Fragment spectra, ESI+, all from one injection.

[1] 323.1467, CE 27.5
over 25%: 323.147 [C15H24NaO6+ precursor]. up to 25%: 55.055 [C4H7+], 56.966, 67.055 [C5H7+], 69.071 [C5H9+], 79.055 [C6H7+], 81.071 [C6H9+], 83.050 [C5H7O+], 91.055 [C7H7+], 93.071 [C7H9+], 95.050 [C6H7O+], 95.086 [C7H11+], 97.065 [C6H9O+], 97.102 [C7H13+], 105.070 [C8H9+], 107.086 [C8H11+], 109.101 [C8H13+], 119.086 [C9H11+], 121.065 [C8H9O+], 123.081 [C8H11O+], 132.102, 135.080 [C9H11O+], 179.034, 207.030, 224.070, 231.216, 287.165, 305.101.
ID: Best ion formula, uncertain: C15H24NaO6+. Confidence 0.59.

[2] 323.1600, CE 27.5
over 25%: 136.076 [C8H10NO+], 164.071 [C9H10NO2+], 287.139 [C16H19N2O3+]. up to 25%: 69.034, 85.029 [C4H5O2+], 91.055 [C7H7+], 108.081, 118.065 [C8H8N+], 122.060 [C7H8NO+], 124.076 [C7H10NO+], 130.065 [C9H8N+], 132.081, 137.084, 138.091 [C8H12NO+], 140.070, 144.044, 150.055 [C8H8NO2+], 152.071 [C8H10NO2+], 154.086 [C8H12NO2+], 160.076 [C10H10NO+], 161.047, 162.055 [C9H8NO2+], 168.066, 182.081 [C9H12NO3+], 204.066 [C11H10NO3+], 259.143, 305.149, 323.159 [C16H23N2O5+ precursor].
ID: Best ion formula, uncertain: C16H23N2O5+. The call may need more than this one scan. Confidence 0.64.

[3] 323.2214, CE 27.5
over 25%: 55.019 [C3H3O+], 67.055 [C5H7+], 83.050 [C5H7O+], 97.065 [C6H9O+], 111.044 [C6H7O2+], 291.195 [C18H27O3+]. up to 25%: 55.055 [C4H7+], 69.071 [C5H9+], 79.055 [C6H7+], 81.070 [C6H9+], 91.055 [C7H7+], 93.070 [C7H9+], 95.050 [C6H7O+], 95.086 [C7H11+], 99.044 [C5H7O2+], 105.070 [C8H9+], 107.049 [C7H7O+], 107.086 [C8H11+], 109.101 [C8H13+], 119.086 [C9H11+], 125.097 [C8H13O+], 133.101 [C10H13+], 137.096 [C9H13O+], 149.096 [C10H13O+], 153.091 [C9H13O2+], 161.096 [C11H13O+], 273.185 [C18H25O2+], 323.221 [C19H31O4+ precursor].
ID: Tentatively the lipid FA 18:4;O2 methyl ester (C19H30O4, [M+H]+). Confidence 0.51.

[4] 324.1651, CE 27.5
over 25%: 85.065 [C5H9O+], 127.076 [C7H11O2+], 163.039 [C9H7O3+]. up to 25%: 67.055 [C5H7+], 69.034, 70.066, 79.055, 81.071 [C6H9+], 84.081, 85.029 [C4H5O2+], 86.097, 87.045 [C4H7O2+], 91.055 [C7H7+], 97.029, 103.076, 107.050 [C7H7O+], 109.065 [C7H9O+], 115.076, 118.065 [C8H8N+], 119.049 [C8H7O+], 139.050, 145.049, 145.086 [C7H13O3+], 146.060, 164.042, 195.113, 206.081, 292.118.
ID: Best ion formula, uncertain: C13H26NO8+. Confidence 0.59.

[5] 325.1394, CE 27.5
over 25%: 191.081 [C10H11N2O2+ from *n1c(=O)c(=O)[nH]c2cc(C)c(C)cc21], 307.129 [C15H19N2O5+]. up to 25%: 53.039, 55.019, 57.034, 69.034 [C4H5O+], 71.013, 71.050 [C4H7O+], 81.034 [C5H5O+], 91.055, 99.045 [C5H7O2+], 117.055, 118.065 [C8H8N+], 145.076 [C9H9N2+], 147.092 [C9H11N2+], 163.059, 163.087, 173.071 [C10H9N2O+], 175.087 [C10H11N2O+], 233.093, 289.118, 325.139 [C15H21N2O6+ precursor].
ID: Likely Quinoxalinedione + 2Methyl +, Cc1cc2[nH]c(=O)c(=O)n(CC(O)C(O)C(O)CO)c2cc1C (C15H20N2O6, [M+H]+). Confidence 0.84.
Ranked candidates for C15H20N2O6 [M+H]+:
  Quinoxalinedione + 2Methyl +, Cc1cc2[nH]c(=O)c(=O)n(CC(O)C(O)C(O)CO)c2cc1C, p=0.84
  something else, p=0.16

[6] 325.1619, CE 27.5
over 25%: 325.162 [C15H26NaO6+ precursor]. up to 25%: 55.055 [C4H7+], 67.055 [C5H7+], 69.034 [C4H5O+], 69.071 [C5H9+], 79.055 [C6H7+], 81.034 [C5H5O+], 81.071 [C6H9+], 91.055 [C7H7+], 93.070 [C7H9+], 95.050 [C6H7O+], 95.086 [C7H11+], 97.065 [C6H9O+], 105.070 [C8H9+], 107.050 [C7H7O+], 107.086 [C8H11+], 109.065 [C7H9O+], 109.101 [C8H13+], 119.049 [C8H7O+], 119.086 [C9H11+], 121.101 [C9H13+], 205.065, 265.087, 269.123, 281.118, 293.081, 297.112, 307.097.
ID: Best ion formula, uncertain: C15H26NaO6+. The call may need more than this one scan. Confidence 0.59.

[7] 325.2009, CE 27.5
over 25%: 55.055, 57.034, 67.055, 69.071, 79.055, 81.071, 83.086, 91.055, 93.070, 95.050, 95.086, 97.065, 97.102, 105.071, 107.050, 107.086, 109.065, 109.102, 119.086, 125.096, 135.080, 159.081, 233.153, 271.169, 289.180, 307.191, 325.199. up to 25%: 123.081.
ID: Neutral losses: H2O to 307.191, 2 H2O to 289.180, 3 H2O to 271.169. Fragments with one fitting formula: 135.080 C9H11O+, 125.096 C8H13O+, 123.081 C8H11O+, 119.086 C9H11+, 109.102 C8H13+, 109.065 C7H9O+, 107.086 C8H11+, 107.050 C7H7O+, 105.071 C8H9+, 97.102 C7H13+, 97.065 C6H9O+, 95.086 C7H11+, 95.050 C6H7O+, 93.070 C7H9+, 91.055 C7H7+, 81.071 C6H9+. Possible markers: 91.055 (benzyl or tropylium).

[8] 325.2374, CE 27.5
over 25%: 55.055 [C4H7+], 67.055 [C5H7+], 69.071 [C5H9+], 71.050 [C4H7O+], 73.066 [C4H9O+], 79.055 [C6H7+], 81.071 [C6H9+], 91.055 [C7H7+], 93.071 [C7H9+], 95.086 [C7H11+], 105.070 [C8H9+], 107.086 [C8H11+], 109.102 [C8H13+], 119.086 [C9H11+], 121.102 [C9H13+], 131.086 [C10H11+], 133.102 [C10H13+], 135.117 [C10H15+], 145.101 [C11H13+], 275.200, 307.227 [C19H31O3+]. up to 25%: 57.071 [C4H9+], 83.086 [C6H11+], 95.050 [C6H7O+], 109.065 [C7H9O+], 117.070 [C9H9+], 137.096 [C9H13O+], 147.117 [C11H15+].
ID: Ion C19H33O4+, likely [M+H]+ of C19H32O4; structure open. Confidence 0.83.

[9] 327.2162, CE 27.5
over 25%: 67.055 [C5H7+], 98.985, 183.138 [C11H19O2+], 211.133 [C12H19O3+], 281.211 [C17H29O3+]. up to 25%: 55.019 [C3H3O+], 57.034 [C3H5O+], 69.071 [C5H9+], 79.055 [C6H7+], 81.071 [C6H9+], 83.050 [C5H7O+], 91.055 [C7H7+], 93.070 [C7H9+], 95.050 [C6H7O+], 95.086 [C7H11+], 97.065 [C6H9O+], 105.070 [C8H9+], 107.086 [C8H11+], 109.101 [C8H13+], 111.044 [C6H7O2+], 119.086 [C9H11+], 133.102 [C10H13+], 147.117 [C11H15+], 174.992, 263.201 [C17H27O2+], 291.197, 309.206 [C18H29O4+], 327.216 [C18H31O5+ precursor].
ID: Best ion formula, uncertain: C18H31O5+. Confidence 0.85.

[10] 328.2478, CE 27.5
over 25%: 98.985, 107.086 [C8H11+], 189.112 [C9H17O4+], 275.201 [C18H27O2+]. up to 25%: 55.019, 55.055 [C4H7+], 67.055 [C5H7+], 69.071 [C5H9+], 79.055 [C6H7+], 81.071 [C6H9+], 83.086 [C6H11+], 91.055 [C7H7+], 93.071 [C7H9+], 95.086, 97.065, 97.102 [C7H13+], 105.070 [C8H9+], 116.995, 119.086, 125.096 [C8H13O+], 133.101, 135.080, 147.117, 149.097, 171.102, 174.992, 176.990, 257.190.
ID: The ion is C18H34NO4+. Confidence 0.93.

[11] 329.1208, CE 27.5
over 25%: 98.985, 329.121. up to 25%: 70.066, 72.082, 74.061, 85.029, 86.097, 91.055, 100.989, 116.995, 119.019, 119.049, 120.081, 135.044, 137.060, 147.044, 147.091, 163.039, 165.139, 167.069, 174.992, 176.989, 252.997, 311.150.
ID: Best ion formula, uncertain: C13H22NaO8+. Confidence 0.68.

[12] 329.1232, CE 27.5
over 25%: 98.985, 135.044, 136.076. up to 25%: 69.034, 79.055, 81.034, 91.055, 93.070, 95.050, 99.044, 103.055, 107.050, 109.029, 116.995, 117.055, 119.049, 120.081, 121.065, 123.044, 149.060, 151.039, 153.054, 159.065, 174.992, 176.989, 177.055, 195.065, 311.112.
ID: Ion C15H21O8+, likely [M+H]+ of C15H20O8; structure open. Some main peaks are unassigned, so the spectrum may be mixed.

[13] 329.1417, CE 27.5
over 25%: 69.034 [C4H5O+], 86.991 [C3H3OS+], 98.985, 105.001 [C3H5O2S+], 139.112 [C9H15O+], 163.042 [C6H11O3S+]. up to 25%: 55.055, 58.996 [C2H3S+], 73.011, 81.071, 87.045 [C4H7O2+], 95.086, 97.065 [C6H9O+], 99.027 [C5H7S+], 116.995, 117.037 [C5H9OS+], 121.102, 145.032 [C6H9O2S+], 149.027 [C5H9O3S+], 171.081, 173.097, 174.992, 176.989, 191.037 [C7H11O4S+], 207.138, 217.050, 239.110, 329.139 [C16H25O5S+ precursor].
ID: Best ion formula, uncertain: C16H25O5S+. Confidence 0.51.

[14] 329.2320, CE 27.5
over 25%: 67.055 [C5H7+], 95.086 [C7H11+], 98.985, 265.216 [C17H29O2+], 283.227 [C17H31O3+]. up to 25%: 55.055 [C4H7+], 69.071 [C5H9+], 71.050 [C4H7O+], 71.086 [C5H11+], 79.055 [C6H7+], 81.071 [C6H9+], 83.050, 83.086, 85.029, 91.055 [C7H7+], 93.070 [C7H9+], 97.065 [C6H9O+], 99.081 [C6H11O+], 105.070, 107.086 [C8H11+], 109.102 [C8H13+], 119.086 [C9H11+], 121.101, 133.101 [C10H13+], 151.112 [C10H15O+], 155.106 [C9H15O2+], 174.992, 311.220.
ID: Best ion formula, uncertain: C18H33O5+. Confidence 0.56.

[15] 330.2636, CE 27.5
over 25%: 95.086 [C7H11+], 98.985, 277.216 [C18H29O2+]. up to 25%: 55.055 [C4H7+], 67.055 [C5H7+], 69.071 [C5H9+], 71.086, 79.055 [C6H7+], 81.034 [C5H5O+], 81.071 [C6H9+], 83.086, 91.055 [C7H7+], 93.070 [C7H9+], 95.050 [C6H7O+], 97.101, 105.070 [C8H9+], 107.086 [C8H11+], 109.102 [C8H13+], 116.995, 119.085 [C9H11+], 121.101 [C9H13+], 125.096, 135.116 [C10H15+], 137.096 [C9H13O+], 147.116, 174.992, 176.989, 295.226.
ID: Ion C18H36NO4+, likely [M+NH4]+ of C18H32O4; structure open. Confidence 0.92.

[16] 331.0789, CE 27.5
over 25%: 85.029 [C4H5O2+], 98.985 [H4O4P+], 169.037. up to 25%: 56.966, 57.034 [C3H5O+], 69.034 [C4H5O+], 73.029 [C3H5O2+], 97.029 [C5H5O2+], 108.081, 109.029 [C6H5O2+], 116.986, 119.019, 127.039 [C6H7O3+], 131.019, 145.049 [C6H9O4+], 152.071, 157.035 [C3H9O7+], 160.048, 173.030, 185.028, 203.040, 221.051, 245.051, 259.066, 263.062, 273.094, 314.123, 319.088.
ID: Best ion formula, uncertain: C10H20O10P+. Confidence 0.61.

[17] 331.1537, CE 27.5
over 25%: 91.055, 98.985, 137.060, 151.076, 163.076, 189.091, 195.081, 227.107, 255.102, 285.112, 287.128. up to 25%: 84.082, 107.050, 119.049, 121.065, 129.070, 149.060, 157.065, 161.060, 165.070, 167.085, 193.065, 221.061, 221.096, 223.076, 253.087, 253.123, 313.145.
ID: Neutral losses: C2H6O to 285.112. Fragments with one fitting formula: 157.065 C11H9O+, 129.070 C10H9+, 121.065 C8H9O+, 107.050 C7H7O+, 91.055 C7H7+. Possible markers: 91.055 (benzyl or tropylium).

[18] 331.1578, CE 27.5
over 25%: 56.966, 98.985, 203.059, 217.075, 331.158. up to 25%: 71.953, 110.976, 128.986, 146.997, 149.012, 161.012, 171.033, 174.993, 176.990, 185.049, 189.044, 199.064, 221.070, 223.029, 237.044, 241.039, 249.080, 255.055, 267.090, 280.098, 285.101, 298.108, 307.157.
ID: Probably not a sample metabolite as such: calcium adduct ion, CaC18H27O3+. Confidence 0.55.

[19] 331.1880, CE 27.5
over 25%: 98.985, 331.188 [C18H28NaO4+ precursor]. up to 25%: 55.055, 56.966, 67.055 [C5H7+], 69.071, 79.055 [C6H7+], 81.071, 87.045, 91.055, 93.071 [C7H9+], 95.086 [C7H11+], 97.065, 100.989, 102.064, 105.070, 107.086, 109.102, 116.995, 119.086, 121.101, 131.086, 135.080, 151.112, 174.992, 176.989, 224.102, 313.173.
ID: Best ion formula, uncertain: C18H28NaO4+. Confidence 0.78.

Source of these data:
Species named by the depositors: Hydrangea macrophylla
Mass spectrometer: Q Exactive
Dataset: Reference metabolome of Hydrangea macrophylla, several tissues, redundant spectra removed
